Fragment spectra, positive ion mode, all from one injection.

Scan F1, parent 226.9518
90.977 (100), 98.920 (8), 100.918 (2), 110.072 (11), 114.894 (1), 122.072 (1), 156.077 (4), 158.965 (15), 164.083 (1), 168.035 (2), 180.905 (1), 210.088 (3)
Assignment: Probably not a sample metabolite as such: salt cluster ion, C3HO4F3Na3+. Estimated probability 0.97. tR 0.3 min.

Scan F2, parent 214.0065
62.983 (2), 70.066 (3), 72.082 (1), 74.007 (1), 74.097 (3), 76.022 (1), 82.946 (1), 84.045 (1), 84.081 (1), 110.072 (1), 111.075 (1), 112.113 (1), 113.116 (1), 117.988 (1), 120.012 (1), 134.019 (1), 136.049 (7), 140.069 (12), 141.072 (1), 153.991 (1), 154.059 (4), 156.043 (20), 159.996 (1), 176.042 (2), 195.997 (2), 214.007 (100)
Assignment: Not annotated. tR 0.3 min.

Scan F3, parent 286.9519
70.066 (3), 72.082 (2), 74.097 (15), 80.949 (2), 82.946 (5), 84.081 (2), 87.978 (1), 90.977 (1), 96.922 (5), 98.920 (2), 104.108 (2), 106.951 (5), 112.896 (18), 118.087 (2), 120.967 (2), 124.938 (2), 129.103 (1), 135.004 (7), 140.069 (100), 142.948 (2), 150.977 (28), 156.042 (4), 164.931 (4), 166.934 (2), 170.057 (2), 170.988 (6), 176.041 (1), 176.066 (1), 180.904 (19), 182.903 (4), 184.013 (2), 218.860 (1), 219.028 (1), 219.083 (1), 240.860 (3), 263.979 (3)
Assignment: Reads as inorganic or metal-containing ion. A better scan would help confirm this. Estimated probability 0.78. tR 0.3 min.

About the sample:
Organism or sample type: Mus musculus
Instrument: Q Exactive Plus
Method: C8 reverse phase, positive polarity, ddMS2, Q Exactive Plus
Latitude and longitude as deposited: 35.19 N, 97.44 W
Treatment: influenza A virus infection
Health: influenza
Extract: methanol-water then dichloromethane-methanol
Material: lung tissue
Study: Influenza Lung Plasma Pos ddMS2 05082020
